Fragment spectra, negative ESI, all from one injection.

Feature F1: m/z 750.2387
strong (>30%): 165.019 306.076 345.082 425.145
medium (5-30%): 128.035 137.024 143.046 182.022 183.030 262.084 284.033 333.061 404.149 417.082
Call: By mass alone: 143.046 C5H7N2O3-, 128.035 C5H6NO3-. Energy setting: 27.5.

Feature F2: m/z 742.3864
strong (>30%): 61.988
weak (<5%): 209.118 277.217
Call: Formula candidates: C46H52N3O6- (100% of fragment height). Energy setting: 27.5.

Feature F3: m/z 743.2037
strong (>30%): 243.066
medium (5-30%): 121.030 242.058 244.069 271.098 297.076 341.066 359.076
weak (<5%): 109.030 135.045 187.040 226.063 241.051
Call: C32H39O20-; most likely C32H40O20 as [M-H]-. No structure assigned. Class: Stilbenes. Energy setting: 27.5.
Fragment ions: 109.030 C6H5O2-; 121.030 C7H5O2-; 243.066 C14H11O4-; 271.098 C16H15O4-; 297.076 C17H13O5-; 359.076 C18H15O8-

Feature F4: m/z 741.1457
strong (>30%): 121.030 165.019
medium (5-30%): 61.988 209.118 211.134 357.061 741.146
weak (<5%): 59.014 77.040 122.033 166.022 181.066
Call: Ion formula probably C38H29O16-. Energy setting: 27.5.
Fragment ions: 121.030 C7H5O2-; 165.019 C8H5O4-; 357.061 C18H13O8-; 741.146 precursor

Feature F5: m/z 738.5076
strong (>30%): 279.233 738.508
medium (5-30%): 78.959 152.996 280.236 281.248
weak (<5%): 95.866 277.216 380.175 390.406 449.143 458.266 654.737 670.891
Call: C41H73NO8P-; most likely C41H74NO8P as [M-H]-. No structure assigned. Class: Glycerophospholipids. Energy setting: 27.5.
Ranked candidates for C41H74NO8P [M-H]-: LNAPE 18:2/N-18:2, CCCCCC=CCC=CCCCCCCCC(=O)NCCOP(=O)(O)OCC(O)COC(=O)CCCCCCCC=CCC=CCCCCC (0.30); other (0.70)
Fragment ions: 78.959 O3P-; 152.996 C3H6O5P-; 279.233 C18H31O2-; 281.248 C18H33O2-; 738.508 precursor

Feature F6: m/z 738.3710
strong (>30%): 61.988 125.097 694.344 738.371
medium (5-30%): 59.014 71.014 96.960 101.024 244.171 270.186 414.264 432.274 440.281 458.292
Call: Formula candidates: C37H56NO14- (90% of fragment height). Assuming C37H56NO14-: assigned ions: 694.344 C35H52NO13-, 458.292 C27H40NO5-, 440.281 C27H38NO4-, 270.186 C18H24NO-, 244.171 C16H22NO-, 125.097 C8H13O-, 101.024 C4H5O3-, 71.014 C3H3O2-, 59.014 C2H3O2-. Energy setting: 27.5.

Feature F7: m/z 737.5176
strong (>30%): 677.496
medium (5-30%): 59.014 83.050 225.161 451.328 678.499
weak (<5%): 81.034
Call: Precursor loses C2H4O2 to 677.496. By mass alone: 83.050 C5H7O-, 59.014 C2H3O2-. Energy setting: 27.5.

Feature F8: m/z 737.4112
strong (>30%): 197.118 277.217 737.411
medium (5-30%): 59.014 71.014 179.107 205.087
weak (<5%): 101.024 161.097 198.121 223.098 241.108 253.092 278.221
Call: C39H61O13-; most likely C39H62O13 as [M-H]-. No structure assigned. Energy setting: 27.5.
Fragment ions: 59.014 C2H3O2-; 71.014 C3H3O2-; 101.024 C4H5O3-; 161.097 C11H13O-; 179.107 C11H15O2-; 197.118 C11H17O3-; 205.087 C12H13O3-; 223.098 C12H15O4-; 241.108 C12H17O5-; 277.217 C18H29O2-; 737.411 precursor

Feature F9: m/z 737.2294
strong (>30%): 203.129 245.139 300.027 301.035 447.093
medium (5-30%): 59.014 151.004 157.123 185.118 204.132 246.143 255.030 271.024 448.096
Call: C34H41O18-; most likely C34H42O18 as [M-H]-. No structure assigned. Energy setting: 27.5.
Fragment ions: 59.014 C2H3O2-; 157.123 C9H17O2-; 185.118 C10H17O3-; 203.129 C10H19O4-; 245.139 C12H21O5-; 300.027 C15H8O7-•; 301.035 C15H9O7-; 447.093 C21H19O11-

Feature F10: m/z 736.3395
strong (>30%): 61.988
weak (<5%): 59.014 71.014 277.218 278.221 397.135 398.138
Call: Formula candidates: C33H54NO17- (93% of fragment height). Energy setting: 27.5.

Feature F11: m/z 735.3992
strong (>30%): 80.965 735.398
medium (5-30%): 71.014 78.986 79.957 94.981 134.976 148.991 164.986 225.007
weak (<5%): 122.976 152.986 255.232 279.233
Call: C36H63O13S-; most likely C36H64O13S as [M-H]-. No structure assigned. Class: Glycerolipids. Energy setting: 27.5.
Fragment ions: 71.014 C3H3O2-; 78.986 CH3O2S-; 80.965 HO3S-; 94.981 CH3O3S-; 122.976 C2H3O4S-; 134.976 C3H3O4S-; 148.991 C4H5O4S-; 152.986 C3H5O5S-; 164.986 C4H5O5S-; 225.007 C6H9O7S-; 279.233 C18H31O2-; 735.398 precursor

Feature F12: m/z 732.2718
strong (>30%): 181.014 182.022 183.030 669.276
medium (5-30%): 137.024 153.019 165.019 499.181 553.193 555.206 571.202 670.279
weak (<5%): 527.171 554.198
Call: Formula candidates: C25H51NO21P- (100% of fragment height). Energy setting: 27.5.

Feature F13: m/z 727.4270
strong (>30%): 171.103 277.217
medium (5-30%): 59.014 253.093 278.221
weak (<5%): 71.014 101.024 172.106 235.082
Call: Formula candidates: C38H63O13- (88% of fragment height). Assuming C38H63O13-: fragments: 277.217 C18H29O2-, 253.093 C9H17O8-, 171.103 C9H15O3-, 59.014 C2H3O2-. Energy setting: 27.5.

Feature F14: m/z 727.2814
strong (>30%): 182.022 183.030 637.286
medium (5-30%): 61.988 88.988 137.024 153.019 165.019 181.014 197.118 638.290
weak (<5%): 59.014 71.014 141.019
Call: Ion formula probably C34H47O17-. Energy setting: 27.5.
Fragment ions: 88.988 C2HO4-; 137.024 C7H5O3-; 141.019 C6H5O4-; 153.019 C7H5O4-; 165.019 C8H5O4-; 181.014 C8H5O5-; 182.022 C8H6O5-•; 183.030 C8H7O5-; 197.118 C11H17O3-; 637.286 C32H45O13- (loss of C2H2O4)

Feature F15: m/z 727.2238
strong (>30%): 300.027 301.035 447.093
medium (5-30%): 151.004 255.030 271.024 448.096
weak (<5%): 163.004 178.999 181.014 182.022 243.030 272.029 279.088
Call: Ion formula probably C36H39O16-. Energy setting: 27.5.
Fragment ions: 279.088 C14H15O6-; 300.027 C15H8O7-•; 301.035 C15H9O7-; 447.093 C21H19O11-

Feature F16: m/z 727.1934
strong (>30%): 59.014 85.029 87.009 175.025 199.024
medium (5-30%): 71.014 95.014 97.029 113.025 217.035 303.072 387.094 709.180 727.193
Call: C28H39O22-; most likely C28H40O22 as [M-H]-. No structure assigned. Energy setting: 27.5.
Fragment ions: 59.014 C2H3O2-; 71.014 C3H3O2-; 85.029 C4H5O2-; 87.009 C3H3O3-; 95.014 C5H3O2-; 97.029 C5H5O2-; 113.025 C5H5O3-; 175.025 C6H7O6-; 199.024 C8H7O6-; 217.035 C8H9O7-; 303.072 C12H15O9-; 387.094 C16H19O11-; 727.193 precursor

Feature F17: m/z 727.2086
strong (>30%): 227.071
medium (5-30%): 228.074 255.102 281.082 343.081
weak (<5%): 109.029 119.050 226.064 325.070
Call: Ion formula probably C32H39O19-. Class: Stilbenes. Energy setting: 27.5.
Fragment ions: 227.071 C14H11O3-; 255.102 C16H15O3-; 281.082 C17H13O4-

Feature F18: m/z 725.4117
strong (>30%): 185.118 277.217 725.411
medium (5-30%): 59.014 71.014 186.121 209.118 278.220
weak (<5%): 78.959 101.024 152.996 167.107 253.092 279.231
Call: By mass alone: 71.014 C3H3O2-, 59.014 C2H3O2-. Energy setting: 27.5.

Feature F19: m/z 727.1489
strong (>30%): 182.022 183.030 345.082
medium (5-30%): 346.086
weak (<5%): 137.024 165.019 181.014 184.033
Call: Formula candidates: C34H31O18- (100% of fragment height). Energy setting: 27.5.

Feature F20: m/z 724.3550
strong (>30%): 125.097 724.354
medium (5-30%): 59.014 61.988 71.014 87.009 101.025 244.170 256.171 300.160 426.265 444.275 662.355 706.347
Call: Formula candidates: C36H54NO14- (93% of fragment height). Assuming C36H54NO14-: main product ions: 706.347 C36H52NO13-, 662.355 C35H52NO11-, 444.275 C26H38NO5-, 426.265 C26H36NO4-, 300.160 C18H22NO3-, 256.171 C17H22NO-, 125.097 C8H13O-, 101.025 C4H5O3-, 87.009 C3H3O3-, 71.014 C3H3O2-, 59.014 C2H3O2-. Precursor loses H2O to 706.347. Energy setting: 27.5.

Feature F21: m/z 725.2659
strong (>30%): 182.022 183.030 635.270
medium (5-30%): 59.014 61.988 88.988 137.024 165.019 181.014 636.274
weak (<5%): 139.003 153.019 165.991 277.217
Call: Ion formula probably C34H45O17-. Energy setting: 27.5.
Fragment ions: 59.014 C2H3O2-; 88.988 C2HO4-; 137.024 C7H5O3-; 153.019 C7H5O4-; 165.019 C8H5O4-; 181.014 C8H5O5-; 182.022 C8H6O5-•; 183.030 C8H7O5-; 635.270 C32H43O13- (loss of C2H2O4)

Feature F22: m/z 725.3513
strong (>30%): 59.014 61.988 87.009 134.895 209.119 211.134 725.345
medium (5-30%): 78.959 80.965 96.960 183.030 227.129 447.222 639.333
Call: By mass alone: 87.009 C3H3O3-, 59.014 C2H3O2-. Energy setting: 27.5.

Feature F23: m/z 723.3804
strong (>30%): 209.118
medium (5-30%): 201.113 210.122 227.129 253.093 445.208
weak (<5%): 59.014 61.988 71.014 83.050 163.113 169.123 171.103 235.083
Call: Ion formula probably C34H59O16-. Energy setting: 27.5.
Fragment ions: 83.050 C5H7O-; 171.103 C9H15O3-; 201.113 C10H17O4-; 209.118 C12H17O3-; 227.129 C12H19O4-; 253.093 C9H17O8-; 445.208 C21H33O10-

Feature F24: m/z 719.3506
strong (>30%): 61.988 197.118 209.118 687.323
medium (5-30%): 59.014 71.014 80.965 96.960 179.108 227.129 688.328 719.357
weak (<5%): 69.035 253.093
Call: Ion formula probably C34H55O16-. Energy setting: 27.5.
Fragment ions: 59.014 C2H3O2-; 69.035 C4H5O-; 71.014 C3H3O2-; 179.108 C11H15O2-; 197.118 C11H17O3-; 209.118 C12H17O3-; 227.129 C12H19O4-; 253.093 C9H17O8-; 687.323 C33H51O15- (loss of CH4O); 719.357 precursor

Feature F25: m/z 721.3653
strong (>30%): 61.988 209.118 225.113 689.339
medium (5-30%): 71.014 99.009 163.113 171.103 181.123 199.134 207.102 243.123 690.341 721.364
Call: Ion formula probably C34H57O16-. Energy setting: 27.5.
Fragment ions: 71.014 C3H3O2-; 99.009 C4H3O3-; 163.113 C11H15O-; 171.103 C9H15O3-; 181.123 C11H17O2-; 199.134 C11H19O3-; 207.102 C12H15O3-; 209.118 C12H17O3-; 225.113 C12H17O4-; 243.123 C12H19O5-; 689.339 C33H53O15- (loss of CH4O); 721.364 precursor

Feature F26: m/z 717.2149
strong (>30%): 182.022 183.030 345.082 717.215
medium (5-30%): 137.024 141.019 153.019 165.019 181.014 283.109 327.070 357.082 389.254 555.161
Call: Formula candidates: C33H37N2O16- (100% of fragment height). Energy setting: 27.5.

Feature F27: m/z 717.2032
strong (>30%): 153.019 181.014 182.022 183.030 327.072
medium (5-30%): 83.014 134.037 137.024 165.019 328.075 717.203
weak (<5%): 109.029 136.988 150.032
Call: Formula candidates: C34H37O17- (100% of fragment height). If right, neutral C34H38O17, [M-H]-. Assuming C34H37O17-: assigned ions: 327.072 C14H15O9-, 183.030 C8H7O5-, 181.014 C8H5O5-, 165.019 C8H5O4-, 153.019 C7H5O4-, 137.024 C7H5O3-, 109.029 C6H5O2-, 83.014 C4H3O2-. Energy setting: 27.5.

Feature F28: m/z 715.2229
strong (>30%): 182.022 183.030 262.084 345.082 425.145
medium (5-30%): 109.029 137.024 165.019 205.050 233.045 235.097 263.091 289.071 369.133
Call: No annotation. Energy setting: 27.5.

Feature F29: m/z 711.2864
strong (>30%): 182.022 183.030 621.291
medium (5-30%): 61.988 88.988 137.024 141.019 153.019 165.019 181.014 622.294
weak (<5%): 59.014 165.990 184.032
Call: Ion formula probably C34H47O16-. Energy setting: 27.5.
Fragment ions: 88.988 C2HO4-; 137.024 C7H5O3-; 141.019 C6H5O4-; 153.019 C7H5O4-; 165.019 C8H5O4-; 181.014 C8H5O5-; 182.022 C8H6O5-•; 183.030 C8H7O5-; 621.291 C32H45O12- (loss of C2H2O4)

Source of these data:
Species named by the depositors: Pleuropterus multiflorus
Acquired on: Q Exactive
Title: Reference metabolome of Pleuropterus multiflorus, several tissues, redundant spectra removed
